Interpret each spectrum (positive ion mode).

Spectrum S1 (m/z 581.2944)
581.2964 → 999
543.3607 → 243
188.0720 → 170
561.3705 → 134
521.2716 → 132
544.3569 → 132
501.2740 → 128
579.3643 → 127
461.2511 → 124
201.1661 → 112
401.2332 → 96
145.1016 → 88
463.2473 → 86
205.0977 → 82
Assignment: Ion formula probably C28H46NaO11+. Retention time: 5.5 min.

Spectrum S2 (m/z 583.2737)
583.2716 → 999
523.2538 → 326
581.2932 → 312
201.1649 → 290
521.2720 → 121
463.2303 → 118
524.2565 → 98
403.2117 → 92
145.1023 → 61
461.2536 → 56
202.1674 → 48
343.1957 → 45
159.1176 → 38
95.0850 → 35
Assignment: Ion formula probably C27H44NaO12+. A better scan would help confirm this. (p = 0.79). Retention time: 5.6 min.
Assigned peaks: 583.2716 C27H44NaO12+ (precursor) | 523.2538 C25H40NaO10+ (C2H4O2 lost) | 521.2720 C26H42NaO9+ (CH2O3 lost) | 463.2303 C23H36NaO8+ | 403.2117 C21H32NaO6+ | 201.1649 C15H21+ | 159.1176 C12H15+ | 145.1023 C11H13+ | 95.0850 C7H11+

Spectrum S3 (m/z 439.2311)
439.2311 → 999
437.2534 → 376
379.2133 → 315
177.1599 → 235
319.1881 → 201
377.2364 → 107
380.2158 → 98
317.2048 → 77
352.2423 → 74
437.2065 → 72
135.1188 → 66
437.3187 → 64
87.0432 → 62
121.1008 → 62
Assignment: Ion formula probably C21H36NaO8+. Retention time: 5.7 min.

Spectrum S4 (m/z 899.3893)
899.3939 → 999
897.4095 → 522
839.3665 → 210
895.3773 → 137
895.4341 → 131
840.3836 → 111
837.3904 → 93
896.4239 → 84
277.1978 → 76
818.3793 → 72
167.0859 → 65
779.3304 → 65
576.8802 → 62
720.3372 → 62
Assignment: Ion formula probably C41H64NaO20+. A better scan would help confirm this. Retention time: 5.7 min.

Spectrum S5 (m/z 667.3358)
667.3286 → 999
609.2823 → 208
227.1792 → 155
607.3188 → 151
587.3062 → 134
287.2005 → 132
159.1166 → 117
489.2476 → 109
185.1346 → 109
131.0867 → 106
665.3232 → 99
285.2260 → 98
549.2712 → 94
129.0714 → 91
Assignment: Ion formula probably C32H52NaO13+. A better scan would help confirm this. (p = 0.66). Retention time: 5.6 min.
Assigned peaks: 489.2476 C25H38NaO8+ | 185.1346 C14H17+ | 131.0867 C10H11+ | 129.0714 C10H9+

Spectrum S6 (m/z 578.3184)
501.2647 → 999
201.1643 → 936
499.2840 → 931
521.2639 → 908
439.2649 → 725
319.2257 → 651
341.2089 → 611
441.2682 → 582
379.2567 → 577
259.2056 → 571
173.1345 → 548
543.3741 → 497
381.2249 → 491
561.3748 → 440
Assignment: Ion formula probably C27H48NO12+. A better scan would help confirm this. Retention time: 5.5 min.

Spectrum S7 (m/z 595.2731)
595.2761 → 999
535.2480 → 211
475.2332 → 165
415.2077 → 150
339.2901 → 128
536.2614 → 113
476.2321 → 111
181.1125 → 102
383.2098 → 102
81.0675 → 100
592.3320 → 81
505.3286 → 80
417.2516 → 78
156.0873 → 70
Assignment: Ion formula probably C28H44NaO12+. A better scan would help confirm this. Retention time: 5.5 min.

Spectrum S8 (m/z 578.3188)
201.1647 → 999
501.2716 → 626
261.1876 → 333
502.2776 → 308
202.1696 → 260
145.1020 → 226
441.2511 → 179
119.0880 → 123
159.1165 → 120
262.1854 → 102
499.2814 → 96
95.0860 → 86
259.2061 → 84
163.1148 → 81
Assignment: Ion formula probably C27H48NO12+. (p = 0.67). Retention time: 5.6 min.
Assigned peaks: 501.2716 C25H41O10+ (C2H7NO2 lost) | 441.2511 C23H37O8+ | 261.1876 C17H25O2+ | 259.2061 C18H27O+ | 201.1647 C15H21+ | 145.1020 C11H13+ | 95.0860 C7H11+

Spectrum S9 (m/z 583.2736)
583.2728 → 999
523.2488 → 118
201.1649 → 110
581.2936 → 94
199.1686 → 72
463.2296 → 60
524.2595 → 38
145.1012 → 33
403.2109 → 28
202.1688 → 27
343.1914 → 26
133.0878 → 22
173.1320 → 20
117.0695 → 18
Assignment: Ion formula probably C27H44NaO12+. A better scan would help confirm this. Retention time: 5.6 min.

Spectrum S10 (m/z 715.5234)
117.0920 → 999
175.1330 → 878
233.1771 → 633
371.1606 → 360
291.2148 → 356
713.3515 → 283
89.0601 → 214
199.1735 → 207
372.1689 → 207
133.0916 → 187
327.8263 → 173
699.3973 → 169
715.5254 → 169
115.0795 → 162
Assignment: Ion formula probably C36H75O13+. Retention time: 5.6 min.

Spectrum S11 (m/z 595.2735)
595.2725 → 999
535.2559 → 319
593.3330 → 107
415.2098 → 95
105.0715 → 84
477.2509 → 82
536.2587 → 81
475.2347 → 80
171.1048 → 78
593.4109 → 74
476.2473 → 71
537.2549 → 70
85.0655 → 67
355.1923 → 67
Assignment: Ion formula probably C28H44NaO12+. A better scan would help confirm this. Retention time: 5.5 min.

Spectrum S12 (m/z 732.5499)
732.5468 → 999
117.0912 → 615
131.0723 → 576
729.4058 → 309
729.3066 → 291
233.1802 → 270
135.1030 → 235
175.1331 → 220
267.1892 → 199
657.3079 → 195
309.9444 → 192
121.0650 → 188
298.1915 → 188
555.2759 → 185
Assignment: Ion formula probably C36H78NO13+. A better scan would help confirm this. Retention time: 5.6 min.

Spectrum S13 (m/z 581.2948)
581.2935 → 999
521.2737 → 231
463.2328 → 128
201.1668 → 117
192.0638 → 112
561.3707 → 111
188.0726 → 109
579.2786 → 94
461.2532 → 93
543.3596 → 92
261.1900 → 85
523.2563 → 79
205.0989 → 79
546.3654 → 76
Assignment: Ion formula probably C28H46NaO11+. Retention time: 5.5 min.

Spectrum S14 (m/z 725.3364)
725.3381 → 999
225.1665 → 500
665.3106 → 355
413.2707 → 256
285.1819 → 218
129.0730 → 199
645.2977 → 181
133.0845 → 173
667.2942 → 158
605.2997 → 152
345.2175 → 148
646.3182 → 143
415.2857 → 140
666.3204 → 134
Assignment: Ion formula probably C34H54NaO15+. A better scan would help confirm this. Retention time: 5.5 min.

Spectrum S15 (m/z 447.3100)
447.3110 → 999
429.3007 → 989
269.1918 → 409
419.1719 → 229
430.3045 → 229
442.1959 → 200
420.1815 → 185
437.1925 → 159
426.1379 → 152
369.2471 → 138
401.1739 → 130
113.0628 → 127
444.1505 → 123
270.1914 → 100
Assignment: Ion formula probably C27H43O5+. Retention time: 5.5 min.

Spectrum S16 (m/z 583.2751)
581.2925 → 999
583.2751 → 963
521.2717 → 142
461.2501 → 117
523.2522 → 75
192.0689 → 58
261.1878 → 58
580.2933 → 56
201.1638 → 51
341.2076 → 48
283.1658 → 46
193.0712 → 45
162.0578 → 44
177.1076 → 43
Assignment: Ion formula probably C27H44NaO12+. A better scan would help confirm this. Retention time: 5.5 min.

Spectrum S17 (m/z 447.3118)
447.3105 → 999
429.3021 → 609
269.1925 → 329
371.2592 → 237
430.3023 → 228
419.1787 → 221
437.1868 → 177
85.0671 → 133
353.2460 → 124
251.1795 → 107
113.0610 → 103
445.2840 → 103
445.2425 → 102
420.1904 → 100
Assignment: Ion C27H43O5+, likely [M+H]+ of C27H42O5; structure open. Class: Steroids and steroid derivatives. (p = 0.76). Retention time: 5.5 min.
Assigned peaks: 447.3105 C27H43O5+ (precursor) | 429.3021 C27H41O4+ (H2O lost) | 371.2592 C24H35O3+ (C3H8O2 lost) | 269.1925 C19H25O+ | 113.0610 C6H9O2+
Ranked candidates for C27H42O5 [M+H]+: CC1CCC2(OC1)OC1CC3C4CCC5CC(O)CCC5(C)C4C(=O)C(O)C3(C)C1C2C: 31% | CC1CCC2(OC1)OC1CC3C4CCC5CC(=O)C(O)CC5(C)C4CC(O)C3(C)C1C2C: 8% | CC1CCC2(OC1)OC1CC3C4C(O)CC5CC(O)CCC5(C)C4CC(=O)C3(C)C1C2C: 4% | something else: 57%

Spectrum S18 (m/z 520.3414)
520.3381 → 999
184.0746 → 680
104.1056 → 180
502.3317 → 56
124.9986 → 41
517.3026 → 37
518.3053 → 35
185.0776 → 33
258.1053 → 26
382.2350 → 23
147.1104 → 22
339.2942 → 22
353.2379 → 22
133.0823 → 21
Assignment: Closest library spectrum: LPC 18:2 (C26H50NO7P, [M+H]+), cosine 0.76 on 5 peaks; too weak to name it. Retention time: 5.7 min.

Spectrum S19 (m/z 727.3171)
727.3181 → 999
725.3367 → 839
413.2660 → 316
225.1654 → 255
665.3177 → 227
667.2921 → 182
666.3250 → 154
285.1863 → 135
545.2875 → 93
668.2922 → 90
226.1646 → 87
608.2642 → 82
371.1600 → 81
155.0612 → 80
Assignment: Ion formula probably C33H52NaO16+. Another ion of the same compound would help confirm this. Retention time: 5.5 min.

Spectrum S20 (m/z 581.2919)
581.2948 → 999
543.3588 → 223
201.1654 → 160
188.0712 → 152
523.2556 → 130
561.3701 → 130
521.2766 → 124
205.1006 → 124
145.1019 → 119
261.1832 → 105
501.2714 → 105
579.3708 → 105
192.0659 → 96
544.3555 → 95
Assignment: Ion formula probably C28H46NaO11+. A better scan would help confirm this. Retention time: 5.5 min.

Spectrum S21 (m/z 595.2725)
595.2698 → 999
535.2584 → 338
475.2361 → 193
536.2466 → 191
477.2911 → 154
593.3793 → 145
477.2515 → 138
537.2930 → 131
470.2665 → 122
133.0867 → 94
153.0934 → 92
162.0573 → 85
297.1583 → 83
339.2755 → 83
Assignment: Not annotated. Retention time: 5.5 min.

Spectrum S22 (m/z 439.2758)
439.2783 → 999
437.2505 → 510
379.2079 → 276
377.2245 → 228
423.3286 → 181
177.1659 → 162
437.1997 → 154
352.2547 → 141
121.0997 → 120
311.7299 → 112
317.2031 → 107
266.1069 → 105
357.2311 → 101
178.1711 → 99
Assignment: Unknown. Retention time: 5.7 min.

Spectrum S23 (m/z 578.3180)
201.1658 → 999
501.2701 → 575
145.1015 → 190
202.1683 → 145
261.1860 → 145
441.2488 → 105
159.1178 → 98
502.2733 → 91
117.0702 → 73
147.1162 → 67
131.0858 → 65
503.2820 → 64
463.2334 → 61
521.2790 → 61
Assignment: Ion formula probably C27H48NO12+. (p = 0.67). Retention time: 5.6 min.
Assigned peaks: 501.2701 C25H41O10+ (C2H7NO2 lost) | 463.2334 C25H35O8+ | 441.2488 C23H37O8+ | 261.1860 C17H25O2+ | 201.1658 C15H21+ | 159.1178 C12H15+ | 145.1015 C11H13+ | 131.0858 C10H11+ | 117.0702 C9H9+

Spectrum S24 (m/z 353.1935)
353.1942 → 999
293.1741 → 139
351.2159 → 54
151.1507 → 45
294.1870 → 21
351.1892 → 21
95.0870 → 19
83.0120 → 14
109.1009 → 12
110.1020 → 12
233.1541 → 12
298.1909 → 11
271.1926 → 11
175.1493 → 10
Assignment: Ion formula probably C17H30NaO6+. (p = 0.82). Retention time: 5.6 min.
Assigned peaks: 353.1942 C17H30NaO6+ (precursor) | 293.1741 C15H26NaO4+ (C2H4O2 lost) | 271.1926 C15H27O4+ (C2H3NaO2 lost) | 233.1541 C15H21O2+ | 175.1493 C13H19+ | 109.1009 C8H13+ | 95.0870 C7H11+

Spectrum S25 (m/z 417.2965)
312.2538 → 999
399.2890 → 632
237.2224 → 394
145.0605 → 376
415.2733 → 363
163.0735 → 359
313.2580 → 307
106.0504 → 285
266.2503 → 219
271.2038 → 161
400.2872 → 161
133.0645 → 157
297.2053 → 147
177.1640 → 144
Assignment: Ion formula probably C21H41N2O6+. (p = 0.83). Retention time: 5.7 min.
Assigned peaks: 399.2890 C21H39N2O5+ (H2O lost) | 312.2538 C18H34NO3+ | 297.2053 C12H29N2O6+ | 271.2038 C14H27N2O3+ | 266.2503 C17H32NO+ | 237.2224 C16H29O+ | 177.1640 C13H21+ | 145.0605 C5H9N2O3+ | 133.0645 C9H9O+ | 106.0504 C3H8NO3+

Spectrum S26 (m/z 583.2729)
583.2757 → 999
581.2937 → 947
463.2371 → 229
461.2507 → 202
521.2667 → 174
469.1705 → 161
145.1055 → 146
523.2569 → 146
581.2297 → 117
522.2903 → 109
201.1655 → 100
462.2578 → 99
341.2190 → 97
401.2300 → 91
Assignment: Ion formula probably C27H44NaO12+. A better scan would help confirm this. Retention time: 5.5 min.

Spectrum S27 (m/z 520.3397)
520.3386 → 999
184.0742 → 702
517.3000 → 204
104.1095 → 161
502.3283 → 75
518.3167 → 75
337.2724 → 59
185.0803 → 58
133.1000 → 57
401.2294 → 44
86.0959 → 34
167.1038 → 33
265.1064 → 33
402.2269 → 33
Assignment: Tentatively the lipid LPC 18:2 (C26H50NO7P, [M+H]+). (p = 0.58). Retention time: 5.6 min.
Assigned peaks: 520.3386 C26H51NO7P+ (precursor) | 184.0742 C5H15NO4P+ | 86.0959 C5H12N+

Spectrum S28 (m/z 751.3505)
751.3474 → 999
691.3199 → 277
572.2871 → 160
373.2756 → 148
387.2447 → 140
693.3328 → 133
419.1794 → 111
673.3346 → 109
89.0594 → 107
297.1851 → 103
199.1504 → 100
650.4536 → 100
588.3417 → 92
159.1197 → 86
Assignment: By mass alone: 89.0594 C4H9O2+. Possible markers: 89.0594 (polyethylene glycol unit). Retention time: 5.7 min.

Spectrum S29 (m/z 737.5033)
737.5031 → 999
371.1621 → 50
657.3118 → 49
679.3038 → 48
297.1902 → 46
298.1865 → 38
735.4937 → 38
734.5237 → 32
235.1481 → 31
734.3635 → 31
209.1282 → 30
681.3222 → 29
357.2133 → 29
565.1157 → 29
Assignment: The ion is C36H74NaO13+. Another ion of the same compound would help confirm this. Retention time: 5.5 min.

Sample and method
Organism or sample type: Homo sapiens
MS platform: maXis
Study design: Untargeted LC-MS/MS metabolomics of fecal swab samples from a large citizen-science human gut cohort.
Material: feces
Clinical group: unhealthy (not otherwise specified)
Extract: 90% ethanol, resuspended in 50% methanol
Dataset: AmericanGut3K dataset
